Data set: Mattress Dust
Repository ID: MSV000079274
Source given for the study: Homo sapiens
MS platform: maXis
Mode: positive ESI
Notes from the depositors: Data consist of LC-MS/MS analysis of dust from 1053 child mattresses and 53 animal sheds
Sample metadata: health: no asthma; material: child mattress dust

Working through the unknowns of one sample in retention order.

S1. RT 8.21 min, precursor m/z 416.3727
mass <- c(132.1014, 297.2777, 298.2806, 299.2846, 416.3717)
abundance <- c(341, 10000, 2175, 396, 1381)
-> Ion formula probably C24H50NO4+.
Peak formulas, by exact mass: 416.3717 = C24H50NO4+ (precursor) | 297.2777 = C19H37O2+
Ranked candidates for C24H50NO4 [M]+: CCCCCCCCCCCCCCCCC(=O)OCC[N+](C)(CCO)CCO (in silico), p=11% | other, p=89%

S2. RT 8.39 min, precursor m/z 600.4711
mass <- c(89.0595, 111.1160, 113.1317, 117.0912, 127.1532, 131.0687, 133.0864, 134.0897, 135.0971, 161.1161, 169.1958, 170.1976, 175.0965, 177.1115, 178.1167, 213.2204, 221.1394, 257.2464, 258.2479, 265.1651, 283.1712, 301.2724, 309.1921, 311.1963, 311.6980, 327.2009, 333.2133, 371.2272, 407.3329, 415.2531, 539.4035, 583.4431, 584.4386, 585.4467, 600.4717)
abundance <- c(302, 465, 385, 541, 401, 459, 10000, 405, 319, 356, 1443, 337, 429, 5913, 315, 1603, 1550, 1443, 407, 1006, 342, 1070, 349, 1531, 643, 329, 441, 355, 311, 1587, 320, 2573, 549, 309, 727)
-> [M+NH4]+ of C30H62O10; a weak lead is Polidocanol, CCCCCCCCCCCCOCCOCCOCCOCCOCCOCCOCCOCCOCCO or something close to it. Likely class: Organooxygen compounds.
Peak formulas, by exact mass: 600.4717 = C30H66NO10+ (precursor) | 584.4386 = C29H62NO10+ | 583.4431 = C30H63O10+ | 415.2531 = C18H39O10+ | 301.2724 = C18H37O3+ | 265.1651 = C12H25O6+ | 257.2464 = C16H33O2+ | 221.1394 = C10H21O5+ | 213.2204 = C14H29O+ | 175.0965 = C8H15O4+ | 169.1958 = C12H25+ | 131.0687 = C6H11O3+ | 117.0912 = C6H13O2+ | 111.1160 = C8H15+
Ranked candidates for C30H62O10 [M+NH4]+: Polidocanol, CCCCCCCCCCCCOCCOCCOCCOCCOCCOCCOCCOCCOCCO, p=58% | other, p=42%

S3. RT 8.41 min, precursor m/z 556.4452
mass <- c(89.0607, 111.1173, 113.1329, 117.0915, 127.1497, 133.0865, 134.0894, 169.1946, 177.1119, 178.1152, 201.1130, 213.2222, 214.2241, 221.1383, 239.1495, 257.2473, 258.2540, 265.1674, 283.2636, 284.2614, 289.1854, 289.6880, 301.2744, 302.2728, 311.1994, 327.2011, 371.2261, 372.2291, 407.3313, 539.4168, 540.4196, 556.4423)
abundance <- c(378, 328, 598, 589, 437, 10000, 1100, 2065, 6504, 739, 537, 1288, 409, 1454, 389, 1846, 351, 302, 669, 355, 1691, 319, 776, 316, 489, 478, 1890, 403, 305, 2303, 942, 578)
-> [M+NH4]+ of C28H58O9; a weak lead is Octaethylene glycol monododecyl ether, CCCCCCCCCCCCOCCOCCOCCOCCOCCOCCOCCOCCO or something close to it. Likely class: Organooxygen compounds.
Peak formulas, by exact mass: 556.4423 = C28H62NO9+ (precursor) | 539.4168 = C28H59O9+ | 371.2261 = C16H35O9+ | 327.2011 = C14H31O8+ | 301.2744 = C18H37O3+ | 283.2636 = C18H35O2+ | 257.2473 = C16H33O2+ | 221.1383 = C10H21O5+ | 213.2222 = C14H29O+ | 201.1130 = C10H17O4+ | 169.1946 = C12H25+ | 127.1497 = C9H19+ | 117.0915 = C6H13O2+ | 113.1329 = C8H17+
Ranked candidates for C28H58O9 [M+NH4]+: Octaethylene glycol monododecyl ether, CCCCCCCCCCCCOCCOCCOCCOCCOCCOCCOCCOCCO, p=59% | other, p=41%

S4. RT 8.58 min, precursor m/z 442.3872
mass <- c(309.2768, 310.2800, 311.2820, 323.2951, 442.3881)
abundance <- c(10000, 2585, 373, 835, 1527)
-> Tentative formulas, best first: C26H52NO4+ (score 0.41, explains 73%).

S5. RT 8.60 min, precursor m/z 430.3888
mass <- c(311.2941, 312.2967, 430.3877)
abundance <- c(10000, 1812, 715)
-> [M]+ of C25H52NO4; a weak lead is bis(2-hydroxyethyl)-methyl-(2-octadecanoyloxyethyl)azanium, CCCCCCCCCCCCCCCCCC(=O)OCC[N+](C)(CCO)CCO or something close to it.
Peak formulas, by exact mass: 430.3877 = C25H52NO4+ (precursor) | 311.2941 = C20H39O2+
Ranked candidates: bis(2-hydroxyethyl)-methyl-(2-octadecanoyloxyethyl)azanium, CCCCCCCCCCCCCCCCCC(=O)OCC[N+](C)(CCO)CCO as [M]+, p=62% | 2-(2-prop-2-enoxyethoxy)ethyl octadecanoate, C=CCOCCOCCOC(=O)CCCCCCCCCCCCCCCCC as [M+NH4]+, p=4% | 2-[2-[2-(methylamino)ethoxy]ethoxy]ethyl octadecanoate, CCCCCCCCCCCCCCCCCC(=O)OCCOCCOCCNC as [M+H]+, p=3% | other, p=31%

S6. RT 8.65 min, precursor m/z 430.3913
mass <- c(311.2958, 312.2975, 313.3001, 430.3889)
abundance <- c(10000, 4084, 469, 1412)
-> [M]+ of C25H52NO4; a weak lead is bis(2-hydroxyethyl)-methyl-(2-octadecanoyloxyethyl)azanium, CCCCCCCCCCCCCCCCCC(=O)OCC[N+](C)(CCO)CCO or something close to it.
Peak formulas, by exact mass: 430.3889 = C25H52NO4+ (precursor) | 311.2958 = C20H39O2+
Ranked candidates: bis(2-hydroxyethyl)-methyl-(2-octadecanoyloxyethyl)azanium, CCCCCCCCCCCCCCCCCC(=O)OCC[N+](C)(CCO)CCO as [M]+, p=62% | 2-(2-prop-2-enoxyethoxy)ethyl octadecanoate, C=CCOCCOCCOC(=O)CCCCCCCCCCCCCCCCC as [M+NH4]+, p=4% | 2-[2-[2-(methylamino)ethoxy]ethoxy]ethyl octadecanoate, CCCCCCCCCCCCCCCCCC(=O)OCCOCCOCCNC as [M+H]+, p=3% | other, p=31%

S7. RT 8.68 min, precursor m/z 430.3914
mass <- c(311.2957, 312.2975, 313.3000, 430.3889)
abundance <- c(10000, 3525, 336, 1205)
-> [M]+ of C25H52NO4; a weak lead is bis(2-hydroxyethyl)-methyl-(2-octadecanoyloxyethyl)azanium, CCCCCCCCCCCCCCCCCC(=O)OCC[N+](C)(CCO)CCO or something close to it.
Peak formulas, by exact mass: 430.3889 = C25H52NO4+ (precursor) | 311.2957 = C20H39O2+
Ranked candidates: bis(2-hydroxyethyl)-methyl-(2-octadecanoyloxyethyl)azanium, CCCCCCCCCCCCCCCCCC(=O)OCC[N+](C)(CCO)CCO as [M]+, p=62% | 2-(2-prop-2-enoxyethoxy)ethyl octadecanoate, C=CCOCCOCCOC(=O)CCCCCCCCCCCCCCCCC as [M+NH4]+, p=4% | 2-[2-[2-(methylamino)ethoxy]ethoxy]ethyl octadecanoate, CCCCCCCCCCCCCCCCCC(=O)OCCOCCOCCNC as [M+H]+, p=3% | other, p=31%

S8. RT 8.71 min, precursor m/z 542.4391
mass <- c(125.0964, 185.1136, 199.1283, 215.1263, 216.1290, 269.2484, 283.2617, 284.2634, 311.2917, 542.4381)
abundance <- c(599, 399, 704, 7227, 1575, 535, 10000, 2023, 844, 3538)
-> Ion formula probably C31H60NO6+.
Peak formulas, by exact mass: 542.4381 = C31H60NO6+ (precursor) | 311.2917 = C20H39O2+ | 283.2617 = C18H35O2+ | 269.2484 = C17H33O2+ | 215.1263 = C11H19O4+ | 125.0964 = C8H13O+
Ranked candidates for C31H60NO6 [M]+: CCCCCCCCCCCCCCCC(=O)OCC[N+](C)(C)CCOC(=O)CCCCCCCC(=O)O (in silico), p=15% | other, p=85%

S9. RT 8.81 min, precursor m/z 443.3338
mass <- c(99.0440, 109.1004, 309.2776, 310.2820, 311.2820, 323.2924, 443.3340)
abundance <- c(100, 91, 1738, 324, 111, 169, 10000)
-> C23H48NaO6+; most likely C23H48O6 as [M+Na]+. No structure assigned. Another ion of the same compound would help confirm this.
Peak formulas, by exact mass: 443.3340 = C23H48NaO6+ (precursor) | 99.0440 = C5H7O2+

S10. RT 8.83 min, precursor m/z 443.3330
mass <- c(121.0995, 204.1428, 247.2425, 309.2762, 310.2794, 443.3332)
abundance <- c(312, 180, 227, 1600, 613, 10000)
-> C23H48NaO6+; most likely C23H48O6 as [M+Na]+. No structure assigned. Likely class: Organooxygen compounds. Another ion of the same compound would help confirm this.

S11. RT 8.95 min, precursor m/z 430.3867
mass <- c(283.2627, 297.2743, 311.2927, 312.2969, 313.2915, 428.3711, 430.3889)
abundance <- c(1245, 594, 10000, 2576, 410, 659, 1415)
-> [M]+ of C25H52NO4; a weak lead is bis(2-hydroxyethyl)-methyl-(2-octadecanoyloxyethyl)azanium, CCCCCCCCCCCCCCCCCC(=O)OCC[N+](C)(CCO)CCO or something close to it.
Peak formulas, by exact mass: 430.3889 = C25H52NO4+ (precursor) | 313.2915 = C23H37+ | 311.2927 = C20H39O2+ | 283.2627 = C18H35O2+
Ranked candidates: bis(2-hydroxyethyl)-methyl-(2-octadecanoyloxyethyl)azanium, CCCCCCCCCCCCCCCCCC(=O)OCC[N+](C)(CCO)CCO as [M]+, p=61% | 2-(2-prop-2-enoxyethoxy)ethyl octadecanoate, C=CCOCCOCCOC(=O)CCCCCCCCCCCCCCCCC as [M+NH4]+, p=4% | 2-[2-[2-(methylamino)ethoxy]ethoxy]ethyl octadecanoate, CCCCCCCCCCCCCCCCCC(=O)OCCOCCOCCNC as [M+H]+, p=3% | other, p=32%

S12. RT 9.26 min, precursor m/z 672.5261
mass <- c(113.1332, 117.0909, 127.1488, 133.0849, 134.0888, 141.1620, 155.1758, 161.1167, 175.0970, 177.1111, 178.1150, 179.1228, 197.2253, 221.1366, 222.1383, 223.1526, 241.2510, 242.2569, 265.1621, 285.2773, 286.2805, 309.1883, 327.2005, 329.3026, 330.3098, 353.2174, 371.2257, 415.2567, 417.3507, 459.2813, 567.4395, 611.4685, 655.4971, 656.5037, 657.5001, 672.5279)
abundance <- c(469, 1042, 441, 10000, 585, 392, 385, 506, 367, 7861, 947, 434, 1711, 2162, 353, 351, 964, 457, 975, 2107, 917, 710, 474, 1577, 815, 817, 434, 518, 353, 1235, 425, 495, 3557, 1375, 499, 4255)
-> [M+NH4]+ of C34H70O11; a weak lead is CCCCCCCCCCCCCCOCCOCCOCCOCCOCCOCCOCCOCCOCCOCCO or something close to it. Likely class: Organooxygen compounds.
Peak formulas, by exact mass: 672.5279 = C34H74NO11+ (precursor) | 655.4971 = C34H71O11+ | 611.4685 = C32H67O10+ | 459.2813 = C20H43O11+ | 415.2567 = C18H39O10+ | 371.2257 = C16H35O9+ | 353.2174 = C16H33O8+ | 329.3026 = C20H41O3+ | 327.2005 = C14H31O8+ | 285.2773 = C18H37O2+ | 265.1621 = C12H25O6+ | 241.2510 = C16H33O+ | 221.1366 = C10H21O5+ | 197.2253 = C14H29+ | 161.1167 = C8H17O3+ | 127.1488 = C9H19+ | 117.0909 = C6H13O2+ | 113.1332 = C8H17+
Ranked candidates for C34H70O11 [M+NH4]+: CCCCCCCCCCCCCCOCCOCCOCCOCCOCCOCCOCCOCCOCCOCCO, p=51% | other, p=49%

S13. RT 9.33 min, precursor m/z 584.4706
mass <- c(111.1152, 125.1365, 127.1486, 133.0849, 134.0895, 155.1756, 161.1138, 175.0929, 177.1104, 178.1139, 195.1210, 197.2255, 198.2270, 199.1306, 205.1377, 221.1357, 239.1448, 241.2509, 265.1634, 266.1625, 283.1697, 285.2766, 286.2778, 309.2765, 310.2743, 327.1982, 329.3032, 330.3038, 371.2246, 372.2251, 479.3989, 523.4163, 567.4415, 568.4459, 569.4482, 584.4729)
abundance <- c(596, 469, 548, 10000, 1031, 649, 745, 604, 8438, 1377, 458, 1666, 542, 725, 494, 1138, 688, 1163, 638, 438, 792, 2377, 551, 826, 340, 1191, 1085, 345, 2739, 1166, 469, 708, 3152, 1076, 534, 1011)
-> [M+NH4]+ of C30H62O9; a weak lead is CCCCCCCCCCCCCCOCCOCCOCCOCCOCCOCCOCCOCCO or something close to it. Likely class: Organooxygen compounds.
Peak formulas, by exact mass: 584.4729 = C30H66NO9+ (precursor) | 567.4415 = C30H63O9+ | 523.4163 = C28H59O8+ | 479.3989 = C26H55O7+ | 371.2246 = C16H35O9+ | 327.1982 = C14H31O8+ | 309.2765 = C20H37O2+ | 285.2766 = C18H37O2+ | 266.1625 = C11H24NO6+ | 265.1634 = C12H25O6+ | 241.2509 = C16H33O+ | 239.1448 = C17H19O+ | 221.1357 = C10H21O5+ | 199.1306 = C11H19O3+ | 197.2255 = C14H29+ | 195.1210 = C8H19O5+ | 127.1486 = C9H19+ | 111.1152 = C8H15+
Ranked candidates for C30H62O9 [M+NH4]+: CCCCCCCCCCCCCCOCCOCCOCCOCCOCCOCCOCCOCCO, p=51% | other, p=49%

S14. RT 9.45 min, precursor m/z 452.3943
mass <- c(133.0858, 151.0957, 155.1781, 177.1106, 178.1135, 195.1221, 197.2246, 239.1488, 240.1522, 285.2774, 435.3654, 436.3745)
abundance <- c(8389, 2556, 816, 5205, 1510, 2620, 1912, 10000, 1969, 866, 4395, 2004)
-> [M+NH4]+ of C24H50O6; a weak lead is CCCCCCCCCCCCCCOCCOCCOCCOCCOCCO or something close to it. Likely class: Organooxygen compounds.
Peak formulas, by exact mass: 435.3654 = C24H51O6+ | 239.1488 = C10H23O6+ | 197.2246 = C14H29+ | 195.1221 = C8H19O5+ | 155.1781 = C11H23+ | 151.0957 = C6H15O4+
Ranked candidates for C24H50O6 [M+NH4]+: CCCCCCCCCCCCCCOCCOCCOCCOCCOCCO, p=43% | CCCCCCCCCCCCC(C)OCCOCCOCCOCCOCCO (in silico), p=5% | other, p=52%

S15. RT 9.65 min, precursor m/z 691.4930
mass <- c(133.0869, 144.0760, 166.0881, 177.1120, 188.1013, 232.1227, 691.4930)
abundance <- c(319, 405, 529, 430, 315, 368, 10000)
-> Ion formula probably C35H72NaO11+. This scan alone may not settle the call.

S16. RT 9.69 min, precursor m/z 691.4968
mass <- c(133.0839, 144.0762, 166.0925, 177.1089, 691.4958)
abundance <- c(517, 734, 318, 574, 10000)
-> C35H72NaO11+; most likely C35H72O11 as [M+Na]+. No structure assigned. Another ion of the same compound would help confirm this.
